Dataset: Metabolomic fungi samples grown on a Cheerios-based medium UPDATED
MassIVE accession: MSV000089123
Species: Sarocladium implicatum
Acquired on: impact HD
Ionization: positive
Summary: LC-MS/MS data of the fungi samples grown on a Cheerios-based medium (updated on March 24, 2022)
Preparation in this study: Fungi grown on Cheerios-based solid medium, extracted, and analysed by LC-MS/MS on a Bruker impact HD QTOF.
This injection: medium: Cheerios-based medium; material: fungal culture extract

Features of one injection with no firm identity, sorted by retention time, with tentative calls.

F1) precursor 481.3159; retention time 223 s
481.3209:8 463.3062:23[C27H43O6+] 461.2901:7 446.2966:9 445.2956:25[C27H41O5+] 427.2857:15[C27H39O4+] 409.2742:13[C27H37O3+] 316.2338:8 315.2322:26[C21H31O2+] 313.2185:12 304.1985:18 303.1961:100[C19H27O3+] 301.1768:8 297.2221:10 295.2022:8 286.1871:18 285.1848:70 283.1654:12 267.1730:23 255.1738:9[C18H23O+] 239.1792:7[C18H23+] 237.1090:7 225.1629:7[C17H21+] 199.1481:10[C15H19+] 191.1062:8[C12H15O2+] 175.1097:9 173.1317:9[C13H17+] 171.1164:22[C13H15+] 161.0948:8[C11H13O+] 159.1162:17[C12H15+] 145.1005:9[C11H13+] 143.0853:13[C11H11+] 123.0786:7 113.0602:25[C6H9O2+] 107.0860:8[C8H11+] 85.0652:22[C5H9O+]
What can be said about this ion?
Likely formula C27H44O7 ([M+H]+, ion C27H45O7+). Class: Steroids and steroid derivatives.

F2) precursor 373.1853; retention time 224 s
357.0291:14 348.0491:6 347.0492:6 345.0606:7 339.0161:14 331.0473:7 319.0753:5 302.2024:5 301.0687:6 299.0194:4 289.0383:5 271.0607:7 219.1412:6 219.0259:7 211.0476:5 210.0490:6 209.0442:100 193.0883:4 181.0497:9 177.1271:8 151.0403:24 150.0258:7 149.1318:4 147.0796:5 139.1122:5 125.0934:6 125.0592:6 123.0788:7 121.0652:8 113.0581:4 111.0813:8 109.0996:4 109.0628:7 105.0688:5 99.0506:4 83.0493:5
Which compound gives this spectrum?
By mass alone: 139.1122 C9H15O+, 121.0652 C8H9O+.

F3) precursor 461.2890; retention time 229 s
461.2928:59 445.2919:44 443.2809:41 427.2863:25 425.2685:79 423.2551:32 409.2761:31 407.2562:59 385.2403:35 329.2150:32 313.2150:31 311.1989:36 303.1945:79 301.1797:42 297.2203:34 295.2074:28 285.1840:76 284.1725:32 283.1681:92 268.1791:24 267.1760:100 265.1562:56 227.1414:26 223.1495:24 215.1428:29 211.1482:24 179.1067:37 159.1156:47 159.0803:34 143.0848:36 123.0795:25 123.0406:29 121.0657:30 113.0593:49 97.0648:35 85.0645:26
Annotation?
Precursor loses 2 H2O to 425.2685, 3 H2O to 407.2562. By mass alone: 143.0848 C11H11+.

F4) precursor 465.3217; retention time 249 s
448.3106:7 447.3122:12[C27H43O5+] 445.2991:14 389.2724:6 305.2109:53[C19H29O3+] 303.1936:24[C19H27O3+] 288.2046:19 287.2005:100[C19H27O2+] 286.1883:10 285.1854:28 275.2000:13[C18H27O2+] 269.1899:14 267.1704:6 251.1776:10[C19H23+] 251.1273:6[C14H19O4+] 227.1780:10[C17H23+] 193.1210:8[C12H17O2+] 191.1053:7[C12H15O2+] 187.1475:9[C14H19+] 179.1079:6 173.1329:15[C13H17+] 171.1144:9 161.1319:6[C12H17+] 159.1175:13[C12H15+] 157.0987:6 147.1142:11 145.1009:13[C11H13+] 135.1147:8 133.0995:11[C10H13+] 123.0799:9 121.1009:7[C9H13+] 109.1010:8[C8H13+] 107.0846:7[C8H11+] 105.0695:6[C8H9+] 97.0633:6[C6H9O+] 95.0865:6
What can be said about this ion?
Tentative composition C27H45O6+.

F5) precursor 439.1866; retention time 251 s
380.1685:8 339.1417:35 338.1383:96[C20H20NO4+] 337.1312:25[C23H17N2O+] 308.1272:8[C19H18NO3+] 283.1677:6[C19H23O2+] 281.1430:7 280.1309:7[C18H18NO2+] 269.1900:6 267.1207:9[C14H19O5+] 263.1291:5 255.1378:6[C17H19O2+] 247.0871:15[C16H11N2O+] 237.1138:7 221.1286:6[C12H17N2O2+] 219.0833:5 218.0810:25[C12H12NO3+] 209.0772:8[C6H13N2O6+] 206.0784:16 205.0723:100[C11H11NO3+•] 204.0645:19[C11H10NO3+] 193.0824:8[C6H13N2O5+] 191.1072:7[C12H15O2+] 183.1167:5[C14H15+] 183.0670:6 181.0878:6 166.0577:6 165.0536:36[C9H9O3+ from *Cc1cc(OC)c2c(c1)OCO2] 161.0963:7[C11H13O+] 137.0956:7[C9H13O+] 137.0577:7 133.0658:11 123.0794:16 123.0410:13 121.0645:5[C8H9O+ from *C(=O)Cc1ccccc1] 97.0647:8[C6H9O+]
Annotation?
Likely COc1cc(CC(=CNC(C)=O)N(CC(=O)Cc2ccccc2)C(C)=O)cc2c1OCO2 (C24H26N2O6, [M+H]+). Class: Benzodioxoles.
Chance of each structure for C24H26N2O6 [M+H]+: 76% COc1cc(CC(=CNC(C)=O)N(CC(=O)Cc2ccccc2)C(C)=O)cc2c1OCO2 | 24% not listed

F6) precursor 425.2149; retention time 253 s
423.2303:4 364.1726:5 363.1706:7 322.1480:4 295.1506:4 293.1338:9[C14H22NaO5+] 277.1407:5[C14H22NaO4+] 265.1078:6 255.1200:4 251.1770:9 237.1084:7[C11H18NaO4+] 229.1359:5 225.1107:6[C12H17O4+] 223.0924:5[C10H16NaO4+] 221.1195:7 209.0798:5[C11H13O4+] 195.1000:5[C11H15O3+] 193.0845:9[C11H13O3+] 189.0547:5[C11H9O3+] 181.0835:16[C8H14NaO3+] 179.1050:4[C11H15O2+] 179.0642:6 176.1063:6 166.0564:12 165.0538:100[C9H9O3+] 159.1182:8 145.1022:5 139.0743:6[C8H11O2+] 139.0101:4 137.0955:5[C9H13O+] 137.0579:12 125.0582:4[C7H9O2+] 123.0790:18 123.0392:14 107.0841:5[C8H11+] 97.0621:4
What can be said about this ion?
Tentative composition C20H34NaO8+. Another ion of the same compound would help confirm this.

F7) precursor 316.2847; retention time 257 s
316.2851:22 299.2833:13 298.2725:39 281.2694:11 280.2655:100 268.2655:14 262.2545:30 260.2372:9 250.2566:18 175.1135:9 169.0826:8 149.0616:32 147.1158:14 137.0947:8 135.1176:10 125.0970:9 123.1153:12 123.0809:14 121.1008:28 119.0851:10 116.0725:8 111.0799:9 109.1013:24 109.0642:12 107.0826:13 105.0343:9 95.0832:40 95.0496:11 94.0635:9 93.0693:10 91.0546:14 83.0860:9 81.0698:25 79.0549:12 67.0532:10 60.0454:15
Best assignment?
Tentative composition C18H38NO3+.

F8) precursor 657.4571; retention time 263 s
415.2068:3 413.2699:4 413.1770:2 329.1601:3 283.1151:3 281.1352:3 280.2603:3 253.1045:3 244.1033:14 243.1012:100[C15H15O3+] 239.0896:2 223.0954:5[C12H15O4+] 209.0780:7 197.0777:2 195.1053:3 183.0798:2 181.0822:3 164.0782:2 137.0569:4 135.0802:9[C9H11O+] 131.0480:2 123.0793:3 123.0405:5 119.0851:15[C9H11+] 97.0625:2 91.0554:2
Annotation?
Likely formula C18H32O5 ([2M+H]+, ion C36H65O10+). Another ion of the same compound would help confirm this.

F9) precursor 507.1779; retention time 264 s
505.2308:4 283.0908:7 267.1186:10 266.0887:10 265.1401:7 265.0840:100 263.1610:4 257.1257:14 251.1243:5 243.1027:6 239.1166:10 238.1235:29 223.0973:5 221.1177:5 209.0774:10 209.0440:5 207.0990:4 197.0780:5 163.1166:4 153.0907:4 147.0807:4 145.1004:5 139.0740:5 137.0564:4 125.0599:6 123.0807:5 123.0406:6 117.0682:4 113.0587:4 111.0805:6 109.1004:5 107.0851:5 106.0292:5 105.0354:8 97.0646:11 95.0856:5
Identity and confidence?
By mass alone: 125.0599 C7H9O2+, 109.1004 C8H13+.

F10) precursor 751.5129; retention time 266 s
509.2059:15 443.2254:8[C23H31N4O5+] 399.2475:10 398.2416:100[C23H32N3O3+] 383.1697:9[C20H23N4O4+] 379.1800:8[C26H23N2O+] 378.2587:6[C17H36N3O6+] 377.2633:24 376.2604:83 367.1748:8[C20H23N4O3+] 333.1994:8 318.3000:35[C18H40NO3+] 295.1479:9[C23H19+] 283.1138:8[C10H15N6O4+] 280.2611:9 279.1189:7[C11H15N6O3+] 267.1172:8 265.1019:8 251.1291:7[C15H15N4+] 239.1228:8 238.1125:8[C6H16N5O5+] 237.1058:7 223.0931:8 221.1109:10 209.0789:7 197.0788:16 181.0819:12 151.0752:6[C9H11O2+] 139.0677:8 137.0971:12 137.0563:13 123.0824:6 123.0409:14 113.0602:13[C6H9O2+] 101.0587:7[C5H9O2+] 97.0631:22
What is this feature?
Tentatively CC(C)(C)C(=O)Nc1cc(NC(=O)C(C)(C)C)cc(NC(=O)C(C)(C)C)c1 (C21H33N3O3, [2M+H]+). Another ion of the same compound would help confirm this.

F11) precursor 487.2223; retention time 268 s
487.2235:13[C29H31N2O5+ (precursor)] 445.2143:14 297.1274:6[C22H17O+] 285.0715:7 267.1272:7 244.1044:12 243.1010:36[C15H15O3+] 239.1277:8[C13H19O4+] 238.1171:11 223.0983:6 215.1077:6 211.0900:7 197.0761:13 191.0694:21[C11H11O3+] 181.0836:9 179.1050:6[C11H15O2+] 179.0331:9[C9H7O4+] 166.0603:6 165.0546:19[C9H9O3+] 161.0622:7 147.1152:6[C11H15+] 145.0655:6[C10H9O+] 137.0934:8 137.0586:9 123.0813:11 123.0417:8 121.1009:11[C9H13+] 117.0693:12[C9H9+] 115.0742:8[C6H11O2+] 111.0423:9 109.0635:10[C7H9O+] 106.0360:8 105.0341:100[C7H5O+] 101.0596:8[C5H9O2+] 97.0630:12 95.0484:8[C6H7O+]
What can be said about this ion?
Tentative composition C29H31N2O5+.
Chance of each structure for C29H30N2O5 [M+H]+: 20% Chrysosporazine D, COc1cc(CC2CN(C(C)=O)C(Cc3ccccc3)CN2C(=O)c2ccccc2)cc2c1OCO2 | 12% Chrysosporazine U, COc1cc(CC2CN(C(=O)c3ccccc3)C(Cc3ccccc3)CN2C(C)=O)cc2c1OCO2 | 68% not listed

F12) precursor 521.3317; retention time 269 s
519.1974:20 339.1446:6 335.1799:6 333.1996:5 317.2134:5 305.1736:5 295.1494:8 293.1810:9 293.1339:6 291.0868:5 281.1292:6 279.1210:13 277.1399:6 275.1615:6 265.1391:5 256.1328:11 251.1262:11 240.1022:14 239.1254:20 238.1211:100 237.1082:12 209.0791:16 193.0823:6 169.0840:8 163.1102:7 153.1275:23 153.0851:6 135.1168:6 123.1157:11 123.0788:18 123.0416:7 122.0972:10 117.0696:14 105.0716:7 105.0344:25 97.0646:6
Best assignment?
By mass alone: 153.1275 C10H17O+, 135.1168 C10H15+, 122.0972 C8H12N+, 117.0696 C9H9+.

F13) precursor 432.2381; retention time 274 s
281.1365:6[C15H21O5+] 219.1332:6 183.0616:8 179.1080:8 172.9878:9 169.0866:7 163.0687:6 161.1327:5[C12H17+] 157.0844:7[C8H13O3+] 155.1058:5[C9H15O2+] 153.0563:8 149.0976:6 137.0895:7 136.0859:5 135.1161:5[C10H15+] 135.0796:63[C9H11O+] 129.0526:6 125.1021:8 123.1170:15[C9H15+] 123.0794:20 123.0427:12 121.1009:9[C9H13+] 121.0624:6 120.0904:13 119.0849:100[C9H11+] 111.0793:11[C7H11O+] 111.0439:6[C6H7O2+] 109.0954:6 109.0656:9[C7H9O+] 107.0855:20[C8H11+] 103.0536:6[C8H7+] 99.0431:7[C5H7O2+] 97.0658:10 95.0855:7[C7H11+] 93.0704:14[C7H9+] 79.0559:7
Which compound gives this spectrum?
Tentative composition C24H34NO6+.

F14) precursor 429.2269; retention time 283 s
429.2298:38[C25H33O6+ (precursor)] 411.2025:3 291.1954:3 273.1122:3 245.0815:3 225.1122:3 218.1223:3 209.0774:3 208.0642:8 207.0647:100[C11H11O4+] 197.0770:3 189.0865:3 181.0854:4 177.0524:10 169.0859:2 159.1171:4 153.0529:3 151.1148:3 147.1158:3 143.0834:4 139.1137:2 137.0953:5[C9H13O+] 135.0796:9[C9H11O+] 133.0994:6 123.0798:10 123.0399:3 121.0996:5[C9H13+] 119.0870:4 115.0741:3 111.0775:4 109.1001:5[C8H13+] 109.0644:3 107.0843:6[C8H11+] 99.0436:3 95.0485:3 83.0859:3
Which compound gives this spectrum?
Tentative composition C25H33O6+.

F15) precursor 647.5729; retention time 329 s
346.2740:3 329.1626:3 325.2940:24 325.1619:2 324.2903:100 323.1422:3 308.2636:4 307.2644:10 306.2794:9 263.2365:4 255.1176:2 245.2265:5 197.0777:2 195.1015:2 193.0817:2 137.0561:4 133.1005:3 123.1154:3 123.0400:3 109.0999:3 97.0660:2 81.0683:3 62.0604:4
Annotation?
Tentative composition C43H76NaO2+. The call may need more than this one scan. Much of the strong signal is not assigned to this ion.

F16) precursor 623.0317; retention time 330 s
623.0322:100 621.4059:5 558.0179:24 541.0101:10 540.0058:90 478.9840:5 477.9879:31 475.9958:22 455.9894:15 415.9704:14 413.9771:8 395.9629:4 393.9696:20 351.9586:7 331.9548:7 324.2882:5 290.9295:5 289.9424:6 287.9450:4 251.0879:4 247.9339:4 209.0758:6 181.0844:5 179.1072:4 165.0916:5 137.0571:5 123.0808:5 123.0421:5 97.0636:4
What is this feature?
By mass alone: 165.0916 C10H13O2+.

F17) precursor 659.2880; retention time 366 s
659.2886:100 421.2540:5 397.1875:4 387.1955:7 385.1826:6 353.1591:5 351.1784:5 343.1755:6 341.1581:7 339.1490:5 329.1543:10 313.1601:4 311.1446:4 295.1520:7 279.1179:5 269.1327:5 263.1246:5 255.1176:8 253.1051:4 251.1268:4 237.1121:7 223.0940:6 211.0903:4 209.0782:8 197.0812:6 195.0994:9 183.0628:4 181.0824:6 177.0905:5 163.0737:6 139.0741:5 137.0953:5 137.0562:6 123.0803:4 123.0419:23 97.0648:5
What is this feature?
Candidate ion formulas, none certain: C29H48NaO15+ (100% of fragment height).

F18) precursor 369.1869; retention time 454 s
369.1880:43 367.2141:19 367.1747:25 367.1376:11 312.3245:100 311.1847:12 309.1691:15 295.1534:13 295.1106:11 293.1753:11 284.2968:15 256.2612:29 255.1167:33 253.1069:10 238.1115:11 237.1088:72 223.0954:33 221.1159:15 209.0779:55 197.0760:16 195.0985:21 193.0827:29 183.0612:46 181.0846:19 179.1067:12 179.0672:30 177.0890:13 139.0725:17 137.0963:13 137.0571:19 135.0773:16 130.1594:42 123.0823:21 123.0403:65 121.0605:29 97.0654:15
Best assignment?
By mass alone: 137.0963 C9H13O+, 130.1594 C8H20N+, 97.0654 C6H9O+.
